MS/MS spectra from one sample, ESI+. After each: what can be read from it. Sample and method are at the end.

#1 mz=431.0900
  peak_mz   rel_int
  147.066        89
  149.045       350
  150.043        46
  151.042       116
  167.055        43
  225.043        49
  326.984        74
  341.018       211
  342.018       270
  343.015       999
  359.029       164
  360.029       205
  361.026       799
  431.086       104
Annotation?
Likely inorganic or metal-containing ion. A better scan would help confirm this. (p = 0.78). RT 970 s.

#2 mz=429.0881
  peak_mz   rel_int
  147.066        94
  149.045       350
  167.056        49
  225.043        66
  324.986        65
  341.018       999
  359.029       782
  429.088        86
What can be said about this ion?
Likely siloxane background ion. (p = 0.95). RT 977 s.

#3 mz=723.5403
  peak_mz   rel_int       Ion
  146.982       120 C2H5NaO4P+
  540.475       999
  664.468       421 C36H68NNaO6P+ (C3H9N lost)
  723.543        44 C39H77N2NaO6P+ (precursor)
Annotation?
Tentatively the lipid SM 34:2;O2 (C39H77N2O6P, [M+Na]+). (p = 0.55). RT 987 s.

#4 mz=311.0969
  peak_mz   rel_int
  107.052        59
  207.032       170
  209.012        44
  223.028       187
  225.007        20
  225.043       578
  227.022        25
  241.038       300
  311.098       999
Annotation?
Likely siloxane background ion. (p = 0.95). RT 990 s.

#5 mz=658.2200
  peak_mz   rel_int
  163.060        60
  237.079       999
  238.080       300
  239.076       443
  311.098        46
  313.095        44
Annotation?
Candidate ion formulas, none certain: C29H37N3NaO13+ (score 0.38, explains 100%). RT 991 s.

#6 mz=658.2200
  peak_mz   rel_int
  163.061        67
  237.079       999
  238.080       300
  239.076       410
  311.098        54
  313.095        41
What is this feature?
Candidate ion formulas, none certain: C29H37N3NaO13+ (score 0.40, explains 97%). RT 1001 s.

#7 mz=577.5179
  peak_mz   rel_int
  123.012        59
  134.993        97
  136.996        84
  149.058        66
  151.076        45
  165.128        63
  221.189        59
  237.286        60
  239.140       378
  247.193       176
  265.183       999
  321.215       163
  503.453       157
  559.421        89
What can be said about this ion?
The ion is C37H69O4+. A better scan would help confirm this. Some main peaks are unassigned, so the spectrum may be mixed. RT 1005 s.

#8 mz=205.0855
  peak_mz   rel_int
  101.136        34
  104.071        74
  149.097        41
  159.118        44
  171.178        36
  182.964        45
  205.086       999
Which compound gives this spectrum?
Tentative composition C12H13O3+. A better scan would help confirm this. RT 1008 s.

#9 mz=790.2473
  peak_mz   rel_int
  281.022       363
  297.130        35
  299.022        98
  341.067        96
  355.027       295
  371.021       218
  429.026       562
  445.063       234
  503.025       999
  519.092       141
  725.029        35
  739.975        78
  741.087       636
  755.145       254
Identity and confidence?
Likely siloxane background ion. A better scan would help confirm this. (p = 0.93). RT 1018 s.

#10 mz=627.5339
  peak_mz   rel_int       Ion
   91.054       246   C7H7+
   93.070       152   C7H9+
   95.085       354  C7H11+
   97.101       108  C7H13+
  105.070       210   C8H9+
  109.101       218  C8H13+
  119.085       279  C9H11+
  121.101       102  C9H13+
  123.117       113  C9H15+
  133.101       220 C10H13+
  203.179       235 C15H23+
  341.305       999 C21H41O3+
  395.315       105 C24H43O4+
  627.534       318 C41H71O4+ (precursor)
Annotation?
Tentative composition C41H71O4+. RT 1019 s.

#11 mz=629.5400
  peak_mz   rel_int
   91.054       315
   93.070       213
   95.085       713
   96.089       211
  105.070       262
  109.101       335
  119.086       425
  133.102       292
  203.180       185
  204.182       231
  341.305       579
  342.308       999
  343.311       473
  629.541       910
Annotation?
Tentative composition C41H71O4+. Class: Glycerolipids. The selected precursor is its M+2 isotope peak. (p = 0.88). RT 1026 s.

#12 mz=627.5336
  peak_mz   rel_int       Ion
   91.054       192   C7H7+
   93.070       128   C7H9+
   95.085       335  C7H11+
   97.101       108  C7H13+
  105.070       165   C8H9+
  109.101       187  C8H13+
  119.085       247  C9H11+
  121.101       100  C9H13+
  123.117       109  C9H15+
  133.101       218 C10H13+
  203.179       224 C15H23+
  341.305       999 C21H41O3+
  395.315       107 C24H43O4+
  627.535       464 C41H71O4+ (precursor)
Identity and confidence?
Tentative composition C41H71O4+. RT 1027 s.

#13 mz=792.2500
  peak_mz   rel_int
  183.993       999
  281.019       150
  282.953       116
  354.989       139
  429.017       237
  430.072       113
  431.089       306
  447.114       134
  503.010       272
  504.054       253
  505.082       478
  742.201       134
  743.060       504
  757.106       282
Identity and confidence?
Likely siloxane background ion. A better scan would help confirm this. (p = 0.93). RT 1028 s.

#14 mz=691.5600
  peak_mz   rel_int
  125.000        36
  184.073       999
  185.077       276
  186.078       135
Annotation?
Likely inorganic or metal-containing ion. A better scan would help confirm this. (p = 0.62). RT 1028 s.

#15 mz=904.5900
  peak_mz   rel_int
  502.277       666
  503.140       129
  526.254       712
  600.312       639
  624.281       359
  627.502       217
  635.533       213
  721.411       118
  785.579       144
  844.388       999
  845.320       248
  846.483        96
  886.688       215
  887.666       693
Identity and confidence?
Tentative composition C47H87NO13P+. A better scan would help confirm this. RT 1030 s.

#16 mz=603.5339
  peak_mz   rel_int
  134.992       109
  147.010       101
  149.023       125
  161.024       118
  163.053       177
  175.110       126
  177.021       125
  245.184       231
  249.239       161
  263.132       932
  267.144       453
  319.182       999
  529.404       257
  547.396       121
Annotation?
The ion is C39H71O4+. A better scan would help confirm this. Some main peaks are unassigned, so the spectrum may be mixed. RT 1033 s.

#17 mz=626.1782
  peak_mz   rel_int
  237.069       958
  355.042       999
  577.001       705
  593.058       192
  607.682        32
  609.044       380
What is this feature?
Likely siloxane background ion. A better scan would help confirm this. (p = 0.93). RT 1046 s.

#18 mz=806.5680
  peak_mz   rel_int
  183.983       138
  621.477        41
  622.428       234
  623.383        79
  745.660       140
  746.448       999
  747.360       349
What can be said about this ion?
The ion is C46H81NO8P+. A better scan would help confirm this. Some main peaks are unassigned, so the spectrum may be mixed. RT 1055 s.

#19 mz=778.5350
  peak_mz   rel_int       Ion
  146.982       850 C2H5NaO4P+
  184.073        44
  463.222        53 C23H37NaO6P+
  573.488       432
  595.470       999
  719.462       280 C39H69NaO8P+ (C3H9N lost)
  778.537       104 C42H78NNaO8P+ (precursor)
Identity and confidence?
Tentative composition C42H78NNaO8P+. (p = 0.51). RT 1057 s.

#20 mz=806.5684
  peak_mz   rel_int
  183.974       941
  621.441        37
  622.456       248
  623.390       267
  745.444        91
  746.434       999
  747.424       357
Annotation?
Tentative composition C46H81NO8P+. A better scan would help confirm this. Some main peaks are unassigned, so the spectrum may be mixed. RT 1071 s.

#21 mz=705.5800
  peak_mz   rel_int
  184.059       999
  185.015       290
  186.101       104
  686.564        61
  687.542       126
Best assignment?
Tentative composition C40H82O7P+. A better scan would help confirm this. RT 1091 s.

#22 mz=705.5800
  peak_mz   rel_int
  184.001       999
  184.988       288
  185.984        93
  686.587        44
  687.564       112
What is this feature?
Tentative composition C40H82O7P+. A better scan would help confirm this. RT 1099 s.

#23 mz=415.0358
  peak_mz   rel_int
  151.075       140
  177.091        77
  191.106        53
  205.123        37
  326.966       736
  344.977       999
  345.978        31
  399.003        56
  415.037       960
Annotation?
Likely inorganic or metal-containing ion. A better scan would help confirm this. (p = 0.78). RT 1109 s.

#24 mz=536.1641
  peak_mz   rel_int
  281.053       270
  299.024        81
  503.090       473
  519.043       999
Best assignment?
Likely siloxane background ion. A better scan would help confirm this. (p = 0.93). RT 1113 s.

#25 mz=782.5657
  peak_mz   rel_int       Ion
  184.049       869
  597.605        59
  598.535       193
  599.515       184 C36H72O4P+ (C8H9NO4 lost)
  721.486        75
  722.510       951 C41H73NO7P+ (C3H8O lost)
  723.497       999 C41H72O8P+ (C3H9N lost)
What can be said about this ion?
Tentative composition C44H81NO8P+. Class: Glycerophospholipids. (p = 0.73). RT 1131 s.

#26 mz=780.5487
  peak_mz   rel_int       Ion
  146.982       999 C2H5NaO4P+
  465.237        62 C23H39NaO6P+
  575.504       490 C37H67O4+
  597.485       915
  721.478       329 C39H71NaO8P+ (C3H9N lost)
  780.553       104 C42H80NNaO8P+ (precursor)
What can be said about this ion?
C42H80NNaO8P+; most likely C42H80NO8P as [M+Na]+. No structure assigned. (p = 0.83). RT 1139 s.

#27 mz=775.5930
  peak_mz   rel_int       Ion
  146.982       999
  184.074        30
  474.298        59 C24H45NO6P+
  570.548       559
  592.529       875 C37H70NO4+ (C5H14NO4P lost)
  716.522       335 C39H75NO8P+ (C3H9N lost)
  775.596       146 C42H84N2O8P+ (precursor)
What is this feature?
Tentative composition C42H84N2O8P+. A better scan would help confirm this. (p = 0.78). RT 1159 s.

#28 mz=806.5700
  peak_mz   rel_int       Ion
  146.982       439 C2H5NaO4P+
  184.074        47
  601.520       254 C39H69O4+
  623.502       999
  747.494       633 C41H73NaO8P+ (C3H9N lost)
  806.567       377 C44H82NNaO8P+ (precursor)
Which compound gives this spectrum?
Likely the lipid PC 36:3 (C44H82NO8P, [M+Na]+). (p = 0.84). RT 1164 s.

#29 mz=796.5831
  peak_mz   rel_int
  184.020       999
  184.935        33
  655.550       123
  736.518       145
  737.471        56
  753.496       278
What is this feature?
Tentative composition C45H83NO8P+. A better scan would help confirm this. RT 1184 s.

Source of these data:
Organism or sample type: Homo sapiens
Mass spectrometer: LTQ Velos ETD
Preparation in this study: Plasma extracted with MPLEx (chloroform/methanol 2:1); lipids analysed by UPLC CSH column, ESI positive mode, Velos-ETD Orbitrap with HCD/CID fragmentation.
Material: blood plasma
Clinical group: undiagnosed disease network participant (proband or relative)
Method: LC-MS/MS lipidomics, positive mode
Dataset: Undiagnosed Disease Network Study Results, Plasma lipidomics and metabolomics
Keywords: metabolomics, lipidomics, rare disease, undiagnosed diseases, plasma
